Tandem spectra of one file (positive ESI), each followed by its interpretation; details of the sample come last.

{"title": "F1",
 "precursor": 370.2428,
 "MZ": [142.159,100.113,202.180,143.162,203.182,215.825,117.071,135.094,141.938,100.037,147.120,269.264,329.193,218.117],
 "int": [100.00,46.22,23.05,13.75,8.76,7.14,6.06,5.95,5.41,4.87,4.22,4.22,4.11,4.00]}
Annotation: Low-mass fragments fit 142.159 C9H20N+, 100.113 C6H14N+. No confident formula. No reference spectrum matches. tR 6.1 min.

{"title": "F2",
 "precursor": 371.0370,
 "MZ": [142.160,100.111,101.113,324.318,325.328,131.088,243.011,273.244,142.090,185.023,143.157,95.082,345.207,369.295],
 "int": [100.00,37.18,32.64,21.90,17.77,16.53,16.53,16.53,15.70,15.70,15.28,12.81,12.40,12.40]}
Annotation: Low-mass fragments fit 142.160 C9H20N+, 100.111 C6H14N+. No confident formula. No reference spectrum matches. tR 6.1 min.

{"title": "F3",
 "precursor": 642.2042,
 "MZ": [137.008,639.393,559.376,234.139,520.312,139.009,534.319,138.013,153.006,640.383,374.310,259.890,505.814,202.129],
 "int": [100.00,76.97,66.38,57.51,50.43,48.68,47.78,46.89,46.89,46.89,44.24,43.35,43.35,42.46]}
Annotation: Tentative composition C28H36NO16+. This scan alone may not settle the call. tR 7.9 min.

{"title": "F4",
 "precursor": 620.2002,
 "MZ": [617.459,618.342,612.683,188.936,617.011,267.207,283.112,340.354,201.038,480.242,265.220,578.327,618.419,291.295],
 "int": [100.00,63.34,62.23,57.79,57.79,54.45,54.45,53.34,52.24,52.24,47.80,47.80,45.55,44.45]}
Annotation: Tentative composition C27H35NNaO14+. Another ion of the same compound would help confirm this. tR 8.0 min.

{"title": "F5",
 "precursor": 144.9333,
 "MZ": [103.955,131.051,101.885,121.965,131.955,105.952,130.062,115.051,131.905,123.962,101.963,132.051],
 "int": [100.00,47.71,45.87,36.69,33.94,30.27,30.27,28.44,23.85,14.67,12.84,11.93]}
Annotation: Reads as inorganic or metal-containing ion. This scan alone may not settle the call. tR 8.0 min.

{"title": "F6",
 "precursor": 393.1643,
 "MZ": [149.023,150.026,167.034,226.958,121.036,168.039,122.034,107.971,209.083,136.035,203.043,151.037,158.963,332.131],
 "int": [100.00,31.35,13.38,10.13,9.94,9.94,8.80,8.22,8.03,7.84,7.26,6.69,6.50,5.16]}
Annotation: Tentative composition C19H25N2O7+. This scan alone may not settle the call. tR 8.1 min.
Candidates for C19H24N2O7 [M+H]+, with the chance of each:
O=C(OCCN1CCOCC1)C1CC(O)CN1C(=O)c1ccc2c(c1)OCO2 (29%)
not listed (71%)
Peak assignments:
209.083: C11H13O4+
167.034: C8H7O4+
151.037: C3H7N2O5+
149.023: C8H5O3+

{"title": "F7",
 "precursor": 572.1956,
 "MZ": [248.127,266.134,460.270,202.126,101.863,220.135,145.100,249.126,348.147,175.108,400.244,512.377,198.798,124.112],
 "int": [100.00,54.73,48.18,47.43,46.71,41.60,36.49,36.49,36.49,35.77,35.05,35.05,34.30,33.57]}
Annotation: Tentative composition C25H34NO14+. This scan alone may not settle the call. tR 8.1 min.

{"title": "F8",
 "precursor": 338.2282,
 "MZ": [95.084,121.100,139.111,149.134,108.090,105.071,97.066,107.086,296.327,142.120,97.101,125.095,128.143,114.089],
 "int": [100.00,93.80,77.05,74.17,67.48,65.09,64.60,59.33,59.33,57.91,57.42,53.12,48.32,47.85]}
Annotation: Tentative composition C17H33NNaO4+. tR 8.3 min.
Peak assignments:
149.134: C11H17+
128.143: C8H18N+
107.086: C8H11+
105.071: C8H9+
97.101: C7H13+
97.066: C6H9O+

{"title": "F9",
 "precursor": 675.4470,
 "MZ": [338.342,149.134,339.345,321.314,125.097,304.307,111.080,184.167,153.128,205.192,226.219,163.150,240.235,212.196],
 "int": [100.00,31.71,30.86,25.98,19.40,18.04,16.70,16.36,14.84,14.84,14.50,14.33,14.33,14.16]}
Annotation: Low-mass fragments fit 163.150 C12H19+, 149.134 C11H17+. No confident formula. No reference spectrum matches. tR 8.3 min.

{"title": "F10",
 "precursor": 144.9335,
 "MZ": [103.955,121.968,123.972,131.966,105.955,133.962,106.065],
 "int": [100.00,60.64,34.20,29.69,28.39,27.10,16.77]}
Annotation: Reads as inorganic or metal-containing ion. tR 8.4 min.

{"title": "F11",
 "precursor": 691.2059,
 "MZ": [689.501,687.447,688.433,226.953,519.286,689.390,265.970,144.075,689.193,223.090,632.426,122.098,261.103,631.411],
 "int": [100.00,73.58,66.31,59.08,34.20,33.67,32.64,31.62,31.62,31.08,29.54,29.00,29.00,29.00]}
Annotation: Low-mass fragments fit 144.075 C5H10N3O2+, 122.098 C8H12N+. No confident formula. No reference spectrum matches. tR 8.5 min.

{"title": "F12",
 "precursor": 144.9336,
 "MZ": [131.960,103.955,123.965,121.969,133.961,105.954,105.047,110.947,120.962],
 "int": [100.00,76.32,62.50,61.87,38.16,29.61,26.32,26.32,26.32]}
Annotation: Reads as inorganic or metal-containing ion. tR 8.7 min.

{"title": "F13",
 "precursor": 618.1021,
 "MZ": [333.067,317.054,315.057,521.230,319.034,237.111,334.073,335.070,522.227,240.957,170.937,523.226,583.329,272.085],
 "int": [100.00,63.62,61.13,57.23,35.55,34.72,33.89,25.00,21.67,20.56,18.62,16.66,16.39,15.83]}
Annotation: Tentative composition C29H27Cl3N3O6+. This scan alone may not settle the call. tR 9.1 min.
Candidates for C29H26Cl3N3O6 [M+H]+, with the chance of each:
CC(C)(O)c1onc(-c2c(Cl)cccc2Cl)c1COc1ccc(C2(O)CCN(c3ccc(C(=O)O)cn3)C2)c(Cl)c1 (11%)
CC(C)(O)c1onc(-c2cccc(Cl)c2Cl)c1COc1ccc(C2(O)CCN(c3ccc(C(=O)O)cn3)C2)c(Cl)c1 (9%)
not listed (80%)
Peak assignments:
240.957: C9H3Cl2N2O2+
170.937: C2HCl2N2O3+

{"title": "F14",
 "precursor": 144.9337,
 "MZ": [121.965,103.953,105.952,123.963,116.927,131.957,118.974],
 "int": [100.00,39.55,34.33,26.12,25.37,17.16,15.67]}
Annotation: Reads as inorganic or metal-containing ion. tR 9.4 min.

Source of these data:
MS platform: maXis
Preparation in this study: Compounds diluted from 10 mM DMSO stock to 10 µM in methanol; Kinetex C18 column, 7 min water-acetonitrile gradient with 0.1% formic acid; maXis qTOF, positive ESI, data-dependent MS/MS.
Study design: Spectral library of NIH Natural Product Library compounds, each acquired as a single pure compound at 10 µM in methanol by LC-MS/MS. There is no biological comparison; the runs serve as reference spectra.
Run type: standard
Method: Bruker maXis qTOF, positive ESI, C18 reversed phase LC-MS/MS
Dataset: NIH Natural Products Library
Repository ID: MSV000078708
